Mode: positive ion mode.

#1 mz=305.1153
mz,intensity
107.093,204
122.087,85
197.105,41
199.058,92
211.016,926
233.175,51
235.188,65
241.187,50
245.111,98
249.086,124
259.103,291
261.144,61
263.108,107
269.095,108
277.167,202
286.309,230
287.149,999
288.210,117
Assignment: Ion formula C20H17O3+; adduct and structure open. A better scan would help confirm this. Much of the strong signal is not assigned to this ion. RT = 9.3 min

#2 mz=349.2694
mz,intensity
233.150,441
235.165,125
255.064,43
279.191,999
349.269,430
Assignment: Candidate ion formulas, none certain: C20H38NaO3+ 0.24. RT = 9.2 min

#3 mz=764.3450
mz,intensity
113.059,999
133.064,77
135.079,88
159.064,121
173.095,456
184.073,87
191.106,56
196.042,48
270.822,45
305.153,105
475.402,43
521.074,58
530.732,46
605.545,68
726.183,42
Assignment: Ion C38H54NO15+, likely [M+NH4]+ of C38H50O15; structure open. RT = 9.6 min.
Peaks:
  305.153 C21H21O2+
  191.106 C12H15O2+
  173.095 C12H13O+
  159.064 C7H11O4+
  135.079 C9H11O+
  133.064 C9H9O+
  113.059 C6H9O2+

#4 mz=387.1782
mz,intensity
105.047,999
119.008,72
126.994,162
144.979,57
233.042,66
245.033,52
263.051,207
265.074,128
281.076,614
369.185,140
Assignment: Tentative composition C22H27O6+. A better scan would help confirm this. Much of the strong signal is not assigned to this ion. RT = 9.4 min

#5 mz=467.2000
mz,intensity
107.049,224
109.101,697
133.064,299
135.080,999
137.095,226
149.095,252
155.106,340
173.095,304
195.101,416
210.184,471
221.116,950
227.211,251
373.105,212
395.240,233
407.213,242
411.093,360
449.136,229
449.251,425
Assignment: Low-mass fragments fit 155.106 C9H15O2+, 149.095 C10H13O+, 137.095 C9H13O+, 135.080 C9H11O+, 109.101 C8H13+, 107.049 C7H7O+. Candidate ion formulas, none certain: C22H31N2O9+ 0.17. RT = 9.5 min

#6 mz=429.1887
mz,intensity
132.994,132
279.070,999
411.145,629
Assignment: Tentative composition C24H29O7+. A better scan would help confirm this. Much of the strong signal is not assigned to this ion. RT = 9.5 min

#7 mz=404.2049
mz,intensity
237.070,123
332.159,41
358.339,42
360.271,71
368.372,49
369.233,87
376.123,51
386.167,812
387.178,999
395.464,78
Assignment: Tentative composition C22H30NO6+. RT = 9.4 min.
Peaks:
  387.178 C22H27O6+ loss of NH3
Candidates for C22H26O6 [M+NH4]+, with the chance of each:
  Schisanhenol B, COc1cc2c(c(O)c1OC)-c1c(cc3c(c1OC)OCO3)CC(C)C(C)C2 (0.18)
  (+)Gomisin-M2, COc1cc2c(c(OC)c1OC)-c1c(cc3c(c1O)OCO3)CC(C)C(C)C2 (0.08)
  something else (0.74)

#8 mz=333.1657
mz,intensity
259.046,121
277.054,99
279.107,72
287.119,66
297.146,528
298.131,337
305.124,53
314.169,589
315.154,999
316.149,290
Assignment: Tentative composition C17H26NaO5+. RT = 9.4 min

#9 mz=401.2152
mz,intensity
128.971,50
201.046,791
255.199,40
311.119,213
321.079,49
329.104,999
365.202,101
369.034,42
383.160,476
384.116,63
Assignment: Ion formula C20H33O8+; adduct and structure open. A better scan would help confirm this. Much of the strong signal is not assigned to this ion. RT = 9.6 min

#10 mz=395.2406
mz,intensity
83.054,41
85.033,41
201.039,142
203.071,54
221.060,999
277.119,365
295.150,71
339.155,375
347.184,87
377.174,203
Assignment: Tentative composition C22H35O6+. Another ion of the same compound would help confirm this. Much of the strong signal is not assigned to this ion. RT = 9.6 min

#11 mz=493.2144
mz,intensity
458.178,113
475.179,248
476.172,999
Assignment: Tentative composition C24H33N2O9+. A better scan would help confirm this. Much of the strong signal is not assigned to this ion. RT = 9.8 min

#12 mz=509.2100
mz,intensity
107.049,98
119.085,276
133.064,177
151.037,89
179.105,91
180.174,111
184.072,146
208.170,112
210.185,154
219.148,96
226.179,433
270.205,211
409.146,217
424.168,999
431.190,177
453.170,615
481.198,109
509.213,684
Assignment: Low-mass fragments fit 119.085 C9H11+, 107.049 C7H7O+. RT = 9.7 min

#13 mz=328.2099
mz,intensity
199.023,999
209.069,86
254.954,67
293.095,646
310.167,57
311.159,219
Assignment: Ion formula C17H30NO5+; adduct and structure open. A better scan would help confirm this. Much of the strong signal is not assigned to this ion. RT = 10.0 min

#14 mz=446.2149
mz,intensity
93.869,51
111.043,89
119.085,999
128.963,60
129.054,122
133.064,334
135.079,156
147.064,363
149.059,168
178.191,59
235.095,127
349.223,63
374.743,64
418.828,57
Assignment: Tentative composition C24H32NO7+. A better scan would help confirm this. RT = 9.1 min.
Peaks:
  235.095 C13H15O4+
  149.059 C9H9O2+
  147.064 C6H11O4+
  135.079 C9H11O+
  133.064 C9H9O+
  129.054 C6H9O3+
  119.085 C9H11+
  111.043 C6H7O2+

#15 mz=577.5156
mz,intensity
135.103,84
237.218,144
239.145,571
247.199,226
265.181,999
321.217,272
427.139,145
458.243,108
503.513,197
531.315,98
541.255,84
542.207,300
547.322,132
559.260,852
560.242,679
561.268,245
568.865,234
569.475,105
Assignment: Ion formula C37H69O4+; adduct and structure open. A better scan would help confirm this. RT = 9.8 min

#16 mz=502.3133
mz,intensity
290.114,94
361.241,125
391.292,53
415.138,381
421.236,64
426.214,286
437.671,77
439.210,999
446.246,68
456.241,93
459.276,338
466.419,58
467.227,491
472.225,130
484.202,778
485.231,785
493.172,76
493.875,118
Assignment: Ion formula C29H44NO6+; adduct and structure open. A better scan would help confirm this. Much of the strong signal is not assigned to this ion. RT = 9.9 min

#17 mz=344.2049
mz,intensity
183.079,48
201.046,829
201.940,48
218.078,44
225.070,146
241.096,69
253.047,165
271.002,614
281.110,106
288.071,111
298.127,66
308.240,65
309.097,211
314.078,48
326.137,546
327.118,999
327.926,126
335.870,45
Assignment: Tentative composition C17H30NO6+. A better scan would help confirm this. Much of the strong signal is not assigned to this ion. RT = 9.1 min

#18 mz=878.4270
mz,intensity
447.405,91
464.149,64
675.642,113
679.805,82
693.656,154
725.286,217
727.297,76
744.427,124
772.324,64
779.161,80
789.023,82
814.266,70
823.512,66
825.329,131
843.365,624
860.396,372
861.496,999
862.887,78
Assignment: Tentative composition C48H64NO14+. Another ion of the same compound would help confirm this. RT = 10.0 min

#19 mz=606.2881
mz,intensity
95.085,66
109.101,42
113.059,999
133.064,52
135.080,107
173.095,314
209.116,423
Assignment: Ion C31H44NO11+, likely [M+NH4]+ of C31H40O11; structure open. RT = 9.1 min.
Peaks:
  209.116 C12H17O3+
  173.095 C12H13O+
  135.080 C9H11O+
  133.064 C9H9O+
  113.059 C6H9O2+
  109.101 C8H13+
  95.085 C7H11+

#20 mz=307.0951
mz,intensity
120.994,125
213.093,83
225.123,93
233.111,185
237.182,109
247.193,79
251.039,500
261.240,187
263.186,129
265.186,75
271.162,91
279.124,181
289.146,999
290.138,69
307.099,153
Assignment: Ion formula C19H15O4+; adduct and structure open. A better scan would help confirm this. Much of the strong signal is not assigned to this ion. RT = 9.2 min

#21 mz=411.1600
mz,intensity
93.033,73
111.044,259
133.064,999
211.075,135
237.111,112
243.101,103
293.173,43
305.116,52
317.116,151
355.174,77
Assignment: Candidate ion formulas, none certain: C24H27O4S+ 0.84. The first would be C24H26O4S as [M+H]+. If C24H27O4S+: fragments: 317.116 C21H17O3+, 305.116 C20H17O3+, 243.101 C15H15O3+, 237.111 C13H17O4+, 211.075 C14H11O2+, 133.064 C9H9O+, 111.044 C6H7O2+, 93.033 C6H5O+. RT = 9.4 min

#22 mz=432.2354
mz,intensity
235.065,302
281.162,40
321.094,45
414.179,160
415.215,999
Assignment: Tentative composition C24H34NO6+. A better scan would help confirm this. RT = 9.9 min

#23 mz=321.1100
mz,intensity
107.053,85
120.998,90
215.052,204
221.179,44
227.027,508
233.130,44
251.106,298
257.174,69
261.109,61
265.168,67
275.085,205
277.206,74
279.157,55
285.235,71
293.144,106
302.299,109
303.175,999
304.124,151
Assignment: Ion formula C20H17O4+; adduct and structure open. A better scan would help confirm this. Much of the strong signal is not assigned to this ion. RT = 9.3 min

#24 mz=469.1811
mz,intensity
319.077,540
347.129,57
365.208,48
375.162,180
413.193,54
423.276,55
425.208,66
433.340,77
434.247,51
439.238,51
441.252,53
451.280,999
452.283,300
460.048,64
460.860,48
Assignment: Tentative composition C24H30NaO8+. A better scan would help confirm this. RT = 9.2 min

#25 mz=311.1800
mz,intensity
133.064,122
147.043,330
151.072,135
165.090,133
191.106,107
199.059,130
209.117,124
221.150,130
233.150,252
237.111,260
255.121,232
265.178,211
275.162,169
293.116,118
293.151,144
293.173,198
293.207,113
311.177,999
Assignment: No confident match or formula. RT = 9.0 min

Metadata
Organism: Homo sapiens
MS platform: LTQ Orbitrap Velos
Study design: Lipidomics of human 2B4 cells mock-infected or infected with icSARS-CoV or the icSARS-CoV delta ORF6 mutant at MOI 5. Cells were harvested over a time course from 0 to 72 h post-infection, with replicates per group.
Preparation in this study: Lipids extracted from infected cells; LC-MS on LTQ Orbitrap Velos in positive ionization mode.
Sample metadata: method: lipidomics, positive ionization, LTQ Orbitrap Velos; strain: 2B4; material: cells; treatment: icSARS-CoV infection; time: 72 h post-infection; dose: MOI 5
Data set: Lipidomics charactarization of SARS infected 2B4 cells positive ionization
